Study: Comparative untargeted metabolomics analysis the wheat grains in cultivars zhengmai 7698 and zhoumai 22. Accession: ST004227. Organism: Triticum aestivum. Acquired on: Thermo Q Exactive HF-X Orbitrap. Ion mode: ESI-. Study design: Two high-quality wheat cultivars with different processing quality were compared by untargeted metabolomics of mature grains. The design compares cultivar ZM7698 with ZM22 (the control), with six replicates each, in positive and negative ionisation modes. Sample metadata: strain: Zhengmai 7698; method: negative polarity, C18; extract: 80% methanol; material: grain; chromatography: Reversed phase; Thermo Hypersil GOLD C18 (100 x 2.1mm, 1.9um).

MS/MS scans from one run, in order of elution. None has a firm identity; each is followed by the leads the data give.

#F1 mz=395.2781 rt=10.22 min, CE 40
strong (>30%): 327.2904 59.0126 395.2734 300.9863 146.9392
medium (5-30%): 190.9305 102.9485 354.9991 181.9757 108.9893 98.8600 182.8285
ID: Ion formula probably C21H40NaO5-. This ion alone may not settle the call. The spectrum may be mixed.

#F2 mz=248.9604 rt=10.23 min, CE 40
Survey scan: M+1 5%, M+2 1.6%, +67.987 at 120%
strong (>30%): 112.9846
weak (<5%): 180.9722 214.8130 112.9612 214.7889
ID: Reads as inorganic or metal-containing ion. Confidence 0.65.

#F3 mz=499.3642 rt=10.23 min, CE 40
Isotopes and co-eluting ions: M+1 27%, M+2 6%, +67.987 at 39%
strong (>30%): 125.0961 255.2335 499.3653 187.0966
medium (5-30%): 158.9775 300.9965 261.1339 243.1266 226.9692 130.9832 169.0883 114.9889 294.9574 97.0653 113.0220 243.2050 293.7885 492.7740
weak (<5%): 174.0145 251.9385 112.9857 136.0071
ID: Unassigned.

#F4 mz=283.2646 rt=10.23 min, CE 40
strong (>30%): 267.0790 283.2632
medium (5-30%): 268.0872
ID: Ion formula probably C18H35O2-. A better scan would help confirm this. The spectrum may be mixed.

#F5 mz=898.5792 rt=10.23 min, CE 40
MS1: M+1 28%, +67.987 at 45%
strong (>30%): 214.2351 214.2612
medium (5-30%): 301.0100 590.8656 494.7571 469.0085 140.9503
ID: Ion formula probably C46H86NNaO12P-. This ion alone may not settle the call. Some main peaks are unassigned, so the spectrum may be mixed.

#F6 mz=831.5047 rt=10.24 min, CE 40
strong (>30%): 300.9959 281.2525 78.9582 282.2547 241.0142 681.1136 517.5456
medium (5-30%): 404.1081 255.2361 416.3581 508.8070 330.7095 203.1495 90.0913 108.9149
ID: Ion formula C43H76O13P-; adduct and structure open. A better scan would help confirm this. The spectrum may be mixed.

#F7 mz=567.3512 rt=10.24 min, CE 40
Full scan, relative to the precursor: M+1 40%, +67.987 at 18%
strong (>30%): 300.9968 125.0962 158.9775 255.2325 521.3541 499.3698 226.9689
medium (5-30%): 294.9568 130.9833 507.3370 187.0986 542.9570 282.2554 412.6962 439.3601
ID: Ion formula probably C29H52NaO9-. This ion alone may not settle the call.

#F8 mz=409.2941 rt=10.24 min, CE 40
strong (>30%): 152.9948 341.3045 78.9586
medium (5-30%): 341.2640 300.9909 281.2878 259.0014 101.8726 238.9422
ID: Ion formula probably C22H42NaO5-. This ion alone may not settle the call. The spectrum may be mixed.

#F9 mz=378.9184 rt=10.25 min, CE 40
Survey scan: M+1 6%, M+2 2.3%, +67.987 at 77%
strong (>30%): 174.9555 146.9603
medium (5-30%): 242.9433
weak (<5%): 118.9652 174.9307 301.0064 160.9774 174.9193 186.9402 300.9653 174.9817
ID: Reads as inorganic or metal-containing ion. Confidence 0.80.

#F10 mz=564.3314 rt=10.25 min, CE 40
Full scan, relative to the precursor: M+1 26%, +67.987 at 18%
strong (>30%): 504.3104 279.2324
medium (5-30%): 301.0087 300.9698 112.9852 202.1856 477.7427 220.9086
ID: Ion formula C27H51NO9P-; adduct and structure open.

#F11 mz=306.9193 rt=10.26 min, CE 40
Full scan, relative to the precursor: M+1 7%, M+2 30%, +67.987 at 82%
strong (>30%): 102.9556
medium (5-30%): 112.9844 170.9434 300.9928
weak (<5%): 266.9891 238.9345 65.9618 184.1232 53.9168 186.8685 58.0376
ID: Reads as inorganic or metal-containing ion. Confidence 0.80.

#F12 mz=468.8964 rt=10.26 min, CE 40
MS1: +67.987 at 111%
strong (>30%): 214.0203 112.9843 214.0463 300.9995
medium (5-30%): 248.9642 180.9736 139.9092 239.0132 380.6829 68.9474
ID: Reads as inorganic or metal-containing ion. A better scan would help confirm this. Confidence 0.78.

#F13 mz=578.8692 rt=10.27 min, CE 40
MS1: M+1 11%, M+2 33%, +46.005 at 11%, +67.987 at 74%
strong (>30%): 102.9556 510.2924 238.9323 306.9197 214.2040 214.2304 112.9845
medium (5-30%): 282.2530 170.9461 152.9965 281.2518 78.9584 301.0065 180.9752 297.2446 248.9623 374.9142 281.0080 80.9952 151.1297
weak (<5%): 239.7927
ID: Reads as inorganic or metal-containing ion. A better scan would help confirm this. Confidence 0.78.

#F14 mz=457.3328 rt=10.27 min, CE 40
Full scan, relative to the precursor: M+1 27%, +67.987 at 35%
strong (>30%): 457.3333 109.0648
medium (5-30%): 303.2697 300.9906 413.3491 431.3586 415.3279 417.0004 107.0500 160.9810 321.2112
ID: Unknown.

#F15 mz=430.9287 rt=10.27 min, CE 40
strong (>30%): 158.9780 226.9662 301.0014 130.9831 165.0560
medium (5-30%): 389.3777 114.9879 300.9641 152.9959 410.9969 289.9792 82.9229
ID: Reads as inorganic or metal-containing ion. Confidence 0.80. The spectrum may be mixed.

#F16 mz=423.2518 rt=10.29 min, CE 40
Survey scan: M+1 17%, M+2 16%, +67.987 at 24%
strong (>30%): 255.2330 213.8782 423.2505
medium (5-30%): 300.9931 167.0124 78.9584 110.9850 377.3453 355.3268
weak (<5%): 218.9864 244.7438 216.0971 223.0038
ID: Ion formula C20H40O7P-; adduct and structure open. This ion alone may not settle the call.
